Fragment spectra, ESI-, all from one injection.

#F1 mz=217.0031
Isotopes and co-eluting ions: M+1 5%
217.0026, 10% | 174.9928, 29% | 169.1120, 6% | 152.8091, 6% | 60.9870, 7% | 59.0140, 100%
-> Precursor loses C2H2O to 174.9928. Ranked ion formulas (unconfirmed): C4H11O6P2-, score 0.16. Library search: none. Observed at 857 s. Energy setting: 77.

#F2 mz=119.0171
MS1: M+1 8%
119.0171, 100% = precursor | 88.8606, 5% | 76.9702, 68% = CHO2S- (C3H6 lost) | 60.9755, 17% = CHOS- (C3H6O lost) | 59.9673, 10%
-> Ion formula probably C4H7O2S-. Likely class: Sulfonyls. Observed at 857 s. Energy setting: 77.

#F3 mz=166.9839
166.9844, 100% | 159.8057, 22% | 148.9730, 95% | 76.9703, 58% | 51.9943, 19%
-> Likely inorganic or metal-containing ion. Observed at 857 s. Energy setting: 77.

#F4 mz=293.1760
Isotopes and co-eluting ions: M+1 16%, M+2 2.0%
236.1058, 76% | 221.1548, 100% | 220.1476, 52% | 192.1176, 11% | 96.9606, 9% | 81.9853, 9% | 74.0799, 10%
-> Ranked ion formulas (unconfirmed): C17H25O4-, score 0.89. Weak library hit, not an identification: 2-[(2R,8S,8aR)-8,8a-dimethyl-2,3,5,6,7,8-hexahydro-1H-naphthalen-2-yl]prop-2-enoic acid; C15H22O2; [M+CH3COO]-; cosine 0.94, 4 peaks. Observed at 858 s. Energy setting: 77.

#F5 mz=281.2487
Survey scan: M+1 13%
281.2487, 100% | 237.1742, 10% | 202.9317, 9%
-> Composition C18H33O2-; not identified further. This scan alone may not settle the call. Observed at 858 s. Energy setting: 77.

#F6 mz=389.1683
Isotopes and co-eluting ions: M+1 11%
199.0734, 16% = C8H11N2O4- | 189.0889, 100% = C7H13N2O4- | 171.0778, 16% = C7H11N2O3- | 145.1008, 14% | 128.0719, 32% = C6H10NO2- | 128.0353, 27% = C5H6NO3- | 71.0355, 16%
-> Likely alanyl-gamma-glutamyl-meso-diaminopimelic acid, CC(N)C(=O)NC(CCC(=O)NC(CCCC(N)C(=O)O)C(=O)O)C(=O)O or a close isomer (C15H26N4O8, [M-H]-). Observed at 858 s. Energy setting: 77.
Candidates for C15H26N4O8 [M-H]-, with the chance of each: alanyl-gamma-glutamyl-meso-diaminopimelic acid, CC(N)C(=O)NC(CCC(=O)NC(CCCC(N)C(=O)O)C(=O)O)C(=O)O: 74%; CC(N)C(=O)NC(CCC(=O)O)C(=O)NC(CCCC(N)C(=O)O)C(=O)O: 5%; not listed: 21%

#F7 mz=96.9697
96.9698, 37% = precursor | 79.9575, 8% | 78.9592, 100% = CClO2- (H2O lost)
-> Ion formula probably CH2ClO3-. This scan alone may not settle the call. Observed at 858 s. Energy setting: 77.
Candidates for CH3ClO3 [M-H]-, with the chance of each: chloromethanetriol, OC(O)(O)Cl: 21%; not listed: 79%

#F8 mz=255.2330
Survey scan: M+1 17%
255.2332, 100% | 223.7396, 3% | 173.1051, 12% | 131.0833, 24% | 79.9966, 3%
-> Composition C16H31O2-; not identified further. Observed at 859 s. Energy setting: 77.

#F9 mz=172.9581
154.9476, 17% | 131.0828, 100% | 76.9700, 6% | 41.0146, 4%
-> No formula scored well. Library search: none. The spectrum may be mixed. Observed at 860 s. Energy setting: 77.

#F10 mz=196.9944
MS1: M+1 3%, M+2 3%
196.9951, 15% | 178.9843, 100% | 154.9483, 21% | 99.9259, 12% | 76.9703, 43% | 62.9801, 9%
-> Likely inorganic or metal-containing ion. This scan alone may not settle the call. Observed at 860 s. Energy setting: 77.

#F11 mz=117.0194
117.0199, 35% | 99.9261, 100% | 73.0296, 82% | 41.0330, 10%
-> Composition C4H5O4-; not identified further. The spectrum may be mixed. Observed at 860 s. Energy setting: 77.

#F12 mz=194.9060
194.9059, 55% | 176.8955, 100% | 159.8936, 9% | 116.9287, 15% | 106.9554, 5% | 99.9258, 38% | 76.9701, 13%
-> Likely inorganic or metal-containing ion. Observed at 860 s. Energy setting: 77.

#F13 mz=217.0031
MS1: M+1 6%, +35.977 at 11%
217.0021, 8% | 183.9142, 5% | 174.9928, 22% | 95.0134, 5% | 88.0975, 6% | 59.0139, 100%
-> Precursor loses C2H2O to 174.9928. No formula scored well. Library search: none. Observed at 861 s. Energy setting: 77.

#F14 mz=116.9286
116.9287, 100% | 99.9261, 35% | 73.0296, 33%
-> Likely inorganic or metal-containing ion. This scan alone may not settle the call. Observed at 861 s. Energy setting: 77.

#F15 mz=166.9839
166.9845, 97% = precursor | 148.9737, 100% = C4H5O2S2- (H2O lost) | 132.0708, 21% | 88.0481, 25% | 76.9703, 63% = CHO2S- (C3H6OS lost) | 51.0320, 25%
-> Ion formula probably C4H7O3S2-. This scan alone may not settle the call. Observed at 861 s. Energy setting: 77.

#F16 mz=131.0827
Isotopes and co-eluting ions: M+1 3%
131.0826, 100% = precursor | 87.0454, 30% = C4H7O2- (CH4N2 lost) | 52.8936, 9%
-> Ion C5H11N2O2-, likely [M-H]- of C5H12N2O2; structure open. This scan alone may not settle the call. Observed at 862 s. Energy setting: 77.

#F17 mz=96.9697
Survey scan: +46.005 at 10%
96.9691, 31% = precursor | 79.9576, 10% | 78.9592, 100% = CClO2- (H2O lost) | 76.9704, 5%
-> Ion formula probably CH2ClO3-. This scan alone may not settle the call. Observed at 862 s. Energy setting: 77.
Candidates for CH3ClO3 [M-H]-, with the chance of each: chloromethanetriol, OC(O)(O)Cl: 22%; not listed: 78%

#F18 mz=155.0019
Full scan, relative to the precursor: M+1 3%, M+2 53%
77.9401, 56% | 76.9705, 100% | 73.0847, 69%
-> Ion formula probably C3H7O5S-. This scan alone may not settle the call. Observed at 863 s. Energy setting: 77.

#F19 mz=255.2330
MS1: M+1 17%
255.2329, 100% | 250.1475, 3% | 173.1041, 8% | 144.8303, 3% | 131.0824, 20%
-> Composition C16H31O2-; not identified further. Observed at 863 s. Energy setting: 77.

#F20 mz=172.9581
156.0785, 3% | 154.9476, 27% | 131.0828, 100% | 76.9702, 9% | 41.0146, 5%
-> No formula scored well. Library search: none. The spectrum may be mixed. Observed at 863 s. Energy setting: 77.

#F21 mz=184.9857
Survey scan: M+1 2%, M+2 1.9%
168.9088, 5% | 136.8845, 5% | 96.9697, 77% = H2O4P- (C3H4O3 lost) | 96.8954, 5% | 78.9591, 100% = O3P-
-> Tentatively 2-phosphoglyceric acid, O=C(O)C(CO)OP(=O)(O)O or a related isomer (C3H7O7P, [M-H]-). Observed at 863 s. Energy setting: 77.
Candidates for C3H7O7P [M-H]-, with the chance of each: 3-phosphoglyceric acid, O=C(O)C(O)COP(=O)(O)O: 30%; 2-phosphoglyceric acid, O=C(O)C(CO)OP(=O)(O)O: 30%; not listed: 40%

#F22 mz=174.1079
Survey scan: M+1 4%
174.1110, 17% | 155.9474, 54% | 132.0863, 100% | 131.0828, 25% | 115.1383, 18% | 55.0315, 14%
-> Composition C6H13N4O2-; not identified further. What was isolated is the M+1 isotope of that ion. Observed at 863 s. Energy setting: 77.

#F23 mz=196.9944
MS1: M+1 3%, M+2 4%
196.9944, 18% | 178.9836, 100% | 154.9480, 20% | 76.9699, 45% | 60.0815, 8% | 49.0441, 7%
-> Likely inorganic or metal-containing ion. This scan alone may not settle the call. Observed at 863 s. Energy setting: 77.

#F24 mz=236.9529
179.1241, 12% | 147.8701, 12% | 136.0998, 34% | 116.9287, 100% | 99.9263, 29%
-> Likely inorganic or metal-containing ion. This scan alone may not settle the call. Observed at 863 s. Energy setting: 77.

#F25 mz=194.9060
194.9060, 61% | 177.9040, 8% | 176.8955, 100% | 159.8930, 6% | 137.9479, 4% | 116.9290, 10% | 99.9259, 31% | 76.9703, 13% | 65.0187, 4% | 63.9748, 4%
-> Likely inorganic or metal-containing ion. Observed at 864 s. Energy setting: 77.

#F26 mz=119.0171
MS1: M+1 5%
119.0171, 100% = precursor | 101.0071, 5% = C4H5OS- (H2O lost) | 94.9806, 5% | 76.9702, 58% = CHO2S- (C3H6 lost) | 60.9753, 11% = CHOS- (C3H6O lost) | 59.9676, 7%
-> Ion formula probably C4H7O2S-. Likely class: Sulfonyls. Observed at 865 s. Energy setting: 77.

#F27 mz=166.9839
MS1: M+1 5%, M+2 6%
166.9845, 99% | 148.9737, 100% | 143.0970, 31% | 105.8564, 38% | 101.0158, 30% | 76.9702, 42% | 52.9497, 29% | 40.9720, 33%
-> Likely inorganic or metal-containing ion. Observed at 865 s. Energy setting: 77.

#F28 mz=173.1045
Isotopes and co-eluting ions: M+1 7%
173.1041, 8% = precursor | 156.0786, 4% | 154.9477, 39% | 131.0828, 100% = C5H11N2O2- (CH2N2 lost) | 76.9702, 7% | 41.0147, 4%
-> Likely Arginine, NC(N)=NCCCC(N)C(=O)O (C6H14N4O2, [M-H]-). Likely class: Carboxylic acids and derivatives. Observed at 865 s. Energy setting: 77.
Candidates for C6H14N4O2 [M-H]-, with the chance of each: Arginine, NC(N)=NCCCC(N)C(=O)O: 88%; not listed: 12%

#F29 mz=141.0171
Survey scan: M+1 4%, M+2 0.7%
59.0139, 100% = C2H3O2- (C2H3NaO2 lost)
-> Ion formula probably C4H6NaO4-. Another ion of the same compound would help confirm this. Observed at 866 s. Energy setting: 77.

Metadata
Sample origin: Escherichia coli
Acquired on: Thermo Orbitrap Exploris 240
Dose: 4x MIC
Time: 4 h
Material: bacterial cell pellet
Strain: clinical isolate
Study: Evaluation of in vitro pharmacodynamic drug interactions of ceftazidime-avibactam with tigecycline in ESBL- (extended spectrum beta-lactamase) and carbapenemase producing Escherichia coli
